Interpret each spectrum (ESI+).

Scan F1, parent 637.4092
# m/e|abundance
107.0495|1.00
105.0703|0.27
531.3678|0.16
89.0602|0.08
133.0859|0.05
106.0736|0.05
Formula candidates: C39H57O7+, score 0.78. The first would be C39H56O7 as [M+H]+. If C39H57O7+: fragment formulas: 531.3678 C32H51O6+, 107.0495 C7H7O+, 105.0703 C8H9+. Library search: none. Collision energy 27.5.

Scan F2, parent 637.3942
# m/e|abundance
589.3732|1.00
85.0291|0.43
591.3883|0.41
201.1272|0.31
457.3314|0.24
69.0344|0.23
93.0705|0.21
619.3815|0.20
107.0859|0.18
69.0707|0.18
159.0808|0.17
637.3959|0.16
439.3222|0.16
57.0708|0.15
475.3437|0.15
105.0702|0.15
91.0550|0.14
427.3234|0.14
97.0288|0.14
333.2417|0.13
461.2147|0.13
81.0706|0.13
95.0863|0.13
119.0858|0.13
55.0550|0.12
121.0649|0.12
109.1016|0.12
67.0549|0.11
C35H57O10+; most likely C35H56O10 as [M+H]+. No structure assigned. Collision energy 27.5.
Assigned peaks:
- 637.3959: precursor
- 475.3437: C29H47O5+
- 457.3314: C29H45O4+
- 439.3222: C29H43O3+
- 201.1272: C14H17O+
- 159.0808: C11H11O+
- 121.0649: C8H9O+
- 119.0858: C9H11+
- 109.1016: C8H13+
- 107.0859: C8H11+
- 105.0702: C8H9+
- 97.0288: C5H5O2+
- 95.0863: C7H11+
- 93.0705: C7H9+
- 91.0550: C7H7+
- 85.0291: C4H5O2+
- 81.0706: C6H9+
- 69.0707: C5H9+
- 69.0344: C4H5O+
- 67.0549: C5H7+
- 57.0708: C4H9+
- 55.0550: C4H7+

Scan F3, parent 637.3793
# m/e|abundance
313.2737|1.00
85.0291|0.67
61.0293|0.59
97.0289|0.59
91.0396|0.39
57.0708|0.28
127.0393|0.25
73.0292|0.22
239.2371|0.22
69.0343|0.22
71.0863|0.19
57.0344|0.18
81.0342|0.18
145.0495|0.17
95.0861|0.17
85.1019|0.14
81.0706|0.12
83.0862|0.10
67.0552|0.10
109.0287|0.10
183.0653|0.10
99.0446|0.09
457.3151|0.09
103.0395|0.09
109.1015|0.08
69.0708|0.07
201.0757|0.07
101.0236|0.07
Ion formula probably C31H57O13+. Collision energy 27.5.
Assigned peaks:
- 313.2737: C19H37O3+
- 239.2371: C16H31O+
- 201.0757: C9H13O5+
- 183.0653: C9H11O4+
- 145.0495: C6H9O4+
- 127.0393: C6H7O3+
- 109.1015: C8H13+
- 109.0287: C6H5O2+
- 103.0395: C4H7O3+
- 101.0236: C4H5O3+
- 99.0446: C5H7O2+
- 97.0289: C5H5O2+
- 95.0861: C7H11+
- 91.0396: C3H7O3+
- 85.1019: C6H13+
- 85.0291: C4H5O2+
- 83.0862: C6H11+
- 81.0706: C6H9+
- 81.0342: C5H5O+
- 73.0292: C3H5O2+
- 71.0863: C5H11+
- 69.0708: C5H9+
- 69.0343: C4H5O+
- 67.0552: C5H7+
- 61.0293: C2H5O2+
- 57.0708: C4H9+
- 57.0344: C3H5O+

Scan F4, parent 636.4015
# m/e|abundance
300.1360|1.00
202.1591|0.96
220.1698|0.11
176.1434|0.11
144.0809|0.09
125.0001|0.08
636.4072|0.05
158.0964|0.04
Formula candidates: C35H59NO7P+, score 0.88. The first would be C35H58NO7P as [M+H]+. If C35H59NO7P+: assigned ions: 300.1360 C14H23NO4P+, 220.1698 C14H22NO+, 202.1591 C14H20N+, 176.1434 C12H18N+, 158.0964 C11H12N+, 144.0809 C10H10N+, 125.0001 C2H6O4P+. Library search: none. Collision energy 27.5.

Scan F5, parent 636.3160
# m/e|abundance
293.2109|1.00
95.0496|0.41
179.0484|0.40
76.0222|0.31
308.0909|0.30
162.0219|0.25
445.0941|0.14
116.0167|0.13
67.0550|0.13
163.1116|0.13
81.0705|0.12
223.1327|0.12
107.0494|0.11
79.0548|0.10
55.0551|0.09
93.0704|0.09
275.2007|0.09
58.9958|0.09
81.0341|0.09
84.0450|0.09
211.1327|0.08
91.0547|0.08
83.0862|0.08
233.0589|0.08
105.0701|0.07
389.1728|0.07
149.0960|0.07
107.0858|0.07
Fragments with one fitting formula: 107.0858 C8H11+, 107.0494 C7H7O+, 105.0701 C8H9+, 95.0496 C6H7O+, 93.0704 C7H9+, 91.0547 C7H7+, 84.0450 C4H6NO+, 83.0862 C6H11+, 81.0705 C6H9+, 81.0341 C5H5O+, 79.0548 C6H7+. No formula scored well. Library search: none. Collision energy 27.5.

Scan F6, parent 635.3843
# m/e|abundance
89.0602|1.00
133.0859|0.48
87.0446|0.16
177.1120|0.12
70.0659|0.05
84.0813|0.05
[M+H]+ of C28H58O15, probably HO-PEG14-OH, OCCOCCOCCOCCOCCOCCOCCOCCOCCOCCOCCOCCOCCOCCO. Likely class: Organooxygen compounds. Collision energy 27.5.
Assigned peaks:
- 177.1120: C8H17O4+ (*CCOCCOCCOCCO)
- 133.0859: C6H13O3+ (*CCOCCOCCO)
- 89.0602: C4H9O2+ (*CCOCCO)
- 87.0446: C4H7O2+
Ranked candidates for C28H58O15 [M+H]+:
- HO-PEG14-OH, OCCOCCOCCOCCOCCOCCOCCOCCOCCOCCOCCOCCOCCOCCO 0.83
- something else 0.17

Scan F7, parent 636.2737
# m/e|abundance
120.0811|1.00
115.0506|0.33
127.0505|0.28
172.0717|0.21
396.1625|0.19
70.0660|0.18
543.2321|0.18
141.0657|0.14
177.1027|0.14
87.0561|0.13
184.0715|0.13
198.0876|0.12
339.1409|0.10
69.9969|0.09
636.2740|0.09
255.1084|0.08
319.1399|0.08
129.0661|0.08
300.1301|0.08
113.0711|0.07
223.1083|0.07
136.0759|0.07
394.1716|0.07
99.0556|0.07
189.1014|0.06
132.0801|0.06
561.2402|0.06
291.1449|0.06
Fragments with one fitting formula: 172.0717 C6H10N3O3+, 136.0759 C8H10NO+, 129.0661 C5H9N2O2+, 127.0505 C5H7N2O2+, 120.0811 C8H10N+, 115.0506 C4H7N2O2+, 113.0711 C5H9N2O+, 99.0556 C4H7N2O+, 87.0561 C3H7N2O+. Often a marker: 120.0811 (phenylalanine immonium); isomers are possible. No formula scored well. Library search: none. Collision energy 27.5.

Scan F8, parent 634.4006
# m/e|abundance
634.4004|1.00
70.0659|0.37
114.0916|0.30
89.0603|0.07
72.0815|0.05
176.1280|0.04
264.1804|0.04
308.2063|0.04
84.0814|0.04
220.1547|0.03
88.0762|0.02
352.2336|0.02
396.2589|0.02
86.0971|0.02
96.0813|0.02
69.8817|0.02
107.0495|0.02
Ion formula probably C28H60NO14+. Collision energy 27.5.
Assigned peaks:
- 634.4004: precursor
- 352.2336: C16H34NO7+
- 264.1804: C12H26NO5+
- 220.1547: C10H22NO4+
- 176.1280: C8H18NO3+
- 114.0916: C6H12NO+
- 107.0495: C7H7O+
- 96.0813: C6H10N+
- 89.0603: C4H9O2+
- 88.0762: C4H10NO+
- 86.0971: C5H12N+
- 84.0814: C5H10N+
- 72.0815: C4H10N+
- 70.0659: C4H8N+
Ranked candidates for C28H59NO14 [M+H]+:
- OCCOCCOCCOCCOCCOCCNCCOCCOCCOCCOCCOCCOCCOCCO 0.21
- OCCOCCOCCOCCOCCOCCOCCNCCOCCOCCOCCOCCOCCOCCO 0.16
- NCCOCCOCCOCCOCCOCCOCCOCCOCCOCCOCCOCCOCCOCCO 0.11
- CC(O)C(CO)OCC(COCC(CN)COCC(COC(CO)C(C)O)COC(CO)C(C)O)COC(CO)C(C)O 0.06
- something else 0.46

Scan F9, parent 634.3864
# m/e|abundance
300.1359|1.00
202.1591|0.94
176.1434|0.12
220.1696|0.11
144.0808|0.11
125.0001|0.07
Formula candidates: C35H57NO7P+, score 0.80. The first would be C35H56NO7P as [M+H]+. If C35H57NO7P+: main product ions: 300.1359 C14H23NO4P+, 220.1696 C14H22NO+, 202.1591 C14H20N+, 176.1434 C12H18N+, 144.0808 C10H10N+, 125.0001 C2H6O4P+. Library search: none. Collision energy 27.5.

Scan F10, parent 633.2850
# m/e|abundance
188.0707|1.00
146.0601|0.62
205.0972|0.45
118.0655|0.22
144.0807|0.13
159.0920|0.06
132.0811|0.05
Fragments with one fitting formula: 159.0920 C10H11N2+, 146.0601 C9H8NO+, 144.0807 C10H10N+, 132.0811 C9H10N+, 118.0655 C8H8N+. No formula scored well. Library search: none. Collision energy 27.5.

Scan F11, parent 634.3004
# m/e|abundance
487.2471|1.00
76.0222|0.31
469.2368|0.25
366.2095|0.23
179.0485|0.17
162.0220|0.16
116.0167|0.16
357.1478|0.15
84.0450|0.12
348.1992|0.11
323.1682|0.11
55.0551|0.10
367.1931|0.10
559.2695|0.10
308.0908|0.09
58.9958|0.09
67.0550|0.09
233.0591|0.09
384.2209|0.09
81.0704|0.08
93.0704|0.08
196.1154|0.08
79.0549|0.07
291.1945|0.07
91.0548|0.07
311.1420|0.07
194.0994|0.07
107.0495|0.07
C28H48N3O11S+; most likely C28H47N3O11S as [M+H]+. No structure assigned. Likely class: Carboxylic acids and derivatives. Collision energy 27.5.
Assigned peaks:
- 559.2695: C26H43N2O9S+
- 487.2471: C23H39N2O7S+
- 469.2368: C23H37N2O6S+
- 384.2209: C20H34NO4S+
- 357.1478: C16H25N2O5S+
- 348.1992: C20H30NO2S+
- 323.1682: C18H27O3S+
- 196.1154: C11H18NS+
- 194.0994: C11H16NS+
- 179.0485: C5H11N2O3S+
- 162.0220: C5H8NO3S+
- 116.0167: C4H6NOS+
- 107.0495: C7H7O+
- 93.0704: C7H9+
- 91.0548: C7H7+
- 84.0450: C4H6NO+
- 81.0704: C6H9+
- 79.0549: C6H7+
- 76.0222: C2H6NS+
- 67.0550: C5H7+
- 58.9958: C2H3S+
- 55.0551: C4H7+

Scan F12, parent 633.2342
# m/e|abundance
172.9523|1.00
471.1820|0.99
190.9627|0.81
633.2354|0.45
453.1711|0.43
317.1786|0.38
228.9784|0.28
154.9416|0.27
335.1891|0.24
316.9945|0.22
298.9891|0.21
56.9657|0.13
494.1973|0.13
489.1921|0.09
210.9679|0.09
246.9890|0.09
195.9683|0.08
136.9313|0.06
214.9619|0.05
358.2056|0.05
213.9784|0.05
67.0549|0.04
Precursor loses C6H10O5 to 471.1820, C6H12O6 to 453.1711. No formula scored well. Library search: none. Collision energy 27.5.

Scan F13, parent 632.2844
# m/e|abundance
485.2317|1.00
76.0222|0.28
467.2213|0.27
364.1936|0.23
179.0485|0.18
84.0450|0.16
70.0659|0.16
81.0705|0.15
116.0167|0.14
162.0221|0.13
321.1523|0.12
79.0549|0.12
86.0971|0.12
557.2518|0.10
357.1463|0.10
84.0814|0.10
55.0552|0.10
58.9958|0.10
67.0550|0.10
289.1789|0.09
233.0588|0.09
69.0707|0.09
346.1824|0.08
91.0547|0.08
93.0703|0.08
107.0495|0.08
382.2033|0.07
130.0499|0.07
Fragments with one fitting formula: 130.0499 C5H8NO3+, 107.0495 C7H7O+, 93.0703 C7H9+, 91.0547 C7H7+, 86.0971 C5H12N+, 84.0814 C5H10N+, 84.0450 C4H6NO+, 81.0705 C6H9+, 79.0549 C6H7+. Often a marker: 84.0450 (glutamate or glutamine fragment); isomers are possible. No formula scored well. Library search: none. Collision energy 27.5.

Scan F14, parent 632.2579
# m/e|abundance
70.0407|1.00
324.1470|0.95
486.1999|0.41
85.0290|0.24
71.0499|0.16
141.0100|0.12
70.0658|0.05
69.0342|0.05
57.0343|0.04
Fragments with one fitting formula: 85.0290 C4H5O2+, 71.0499 C4H7O+, 70.0658 C4H8N+. No formula scored well. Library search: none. Collision energy 27.5.

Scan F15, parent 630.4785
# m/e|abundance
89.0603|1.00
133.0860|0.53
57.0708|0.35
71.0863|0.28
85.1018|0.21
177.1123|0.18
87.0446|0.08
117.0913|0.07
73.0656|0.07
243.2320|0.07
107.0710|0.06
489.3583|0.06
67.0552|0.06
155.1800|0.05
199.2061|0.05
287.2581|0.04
Tentatively CCCCCCCCCCCOCCOCCOCCOCCOCCOCCOCCOCCOCCOCCO or a related isomer (C31H64O11, [M+NH4]+). Likely class: Organooxygen compounds. Collision energy 27.5.
Assigned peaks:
- 287.2581: C17H35O3+
- 243.2320: C15H31O2+
- 199.2061: C13H27O+
- 177.1123: C8H17O4+
- 155.1800: C11H23+
- 133.0860: C6H13O3+
- 117.0913: C6H13O2+
- 107.0710: C4H11O3+
- 89.0603: C4H9O2+
- 87.0446: C4H7O2+
- 85.1018: C6H13+
- 73.0656: C4H9O+
- 71.0863: C5H11+
- 67.0552: C5H7+
- 57.0708: C4H9+
Ranked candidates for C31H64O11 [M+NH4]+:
- CCCCCCCCCCCOCCOCCOCCOCCOCCOCCOCCOCCOCCOCCO 0.60
- something else 0.40

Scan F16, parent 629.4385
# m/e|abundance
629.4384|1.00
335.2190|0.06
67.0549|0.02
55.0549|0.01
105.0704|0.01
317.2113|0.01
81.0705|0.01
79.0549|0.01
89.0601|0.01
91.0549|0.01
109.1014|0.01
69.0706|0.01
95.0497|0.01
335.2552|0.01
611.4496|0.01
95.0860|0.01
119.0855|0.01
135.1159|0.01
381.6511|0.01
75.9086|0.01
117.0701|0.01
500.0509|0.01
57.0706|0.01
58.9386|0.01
Ion formula probably C36H62NaO7+. Collision energy 27.5.
Assigned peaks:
- 629.4384: precursor
- 317.2113: C20H29O3+
- 119.0855: C9H11+
- 117.0701: C9H9+
- 109.1014: C8H13+
- 105.0704: C8H9+
- 95.0860: C7H11+
- 95.0497: C6H7O+
- 91.0549: C7H7+
- 81.0705: C6H9+
- 79.0549: C6H7+
- 69.0706: C5H9+
- 67.0549: C5H7+
- 57.0706: C4H9+
- 55.0549: C4H7+

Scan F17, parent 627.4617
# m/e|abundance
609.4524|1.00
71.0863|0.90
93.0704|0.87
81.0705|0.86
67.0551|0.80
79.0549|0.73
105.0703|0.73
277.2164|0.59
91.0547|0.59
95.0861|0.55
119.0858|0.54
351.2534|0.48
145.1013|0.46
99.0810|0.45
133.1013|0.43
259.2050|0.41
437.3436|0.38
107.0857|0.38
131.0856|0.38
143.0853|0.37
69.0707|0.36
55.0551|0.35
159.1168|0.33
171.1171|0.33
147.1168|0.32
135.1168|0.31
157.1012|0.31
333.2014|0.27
Ion formula probably C39H63O6+. Collision energy 27.5.
Assigned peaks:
- 609.4524: C39H61O5+
- 437.3436: C30H45O2+
- 351.2534: C21H35O4+
- 277.2164: C18H29O2+
- 171.1171: C13H15+
- 159.1168: C12H15+
- 157.1012: C12H13+
- 147.1168: C11H15+
- 145.1013: C11H13+
- 143.0853: C11H11+
- 135.1168: C10H15+
- 133.1013: C10H13+
- 131.0856: C10H11+
- 119.0858: C9H11+
- 107.0857: C8H11+
- 105.0703: C8H9+
- 99.0810: C6H11O+
- 95.0861: C7H11+
- 93.0704: C7H9+
- 91.0547: C7H7+
- 81.0705: C6H9+
- 79.0549: C6H7+
- 71.0863: C5H11+
- 69.0707: C5H9+
- 67.0551: C5H7+
- 55.0551: C4H7+

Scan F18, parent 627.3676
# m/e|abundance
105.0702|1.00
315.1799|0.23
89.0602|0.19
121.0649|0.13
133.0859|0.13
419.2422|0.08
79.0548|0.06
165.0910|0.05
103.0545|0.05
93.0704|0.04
Fragments with one fitting formula: 133.0859 C6H13O3+, 121.0649 C8H9O+, 105.0702 C8H9+, 89.0602 C4H9O2+, 79.0548 C6H7+. Often a marker: 89.0602 (polyethylene glycol unit); isomers are possible. No formula scored well. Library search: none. Collision energy 27.5.

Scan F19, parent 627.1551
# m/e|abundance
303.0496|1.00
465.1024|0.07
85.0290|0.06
Composition C27H31O17+; not identified further. Collision energy 27.5.

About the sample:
Organism listed for the study: Cucurbita moschata
Mass spectrometer: Q Exactive
Project: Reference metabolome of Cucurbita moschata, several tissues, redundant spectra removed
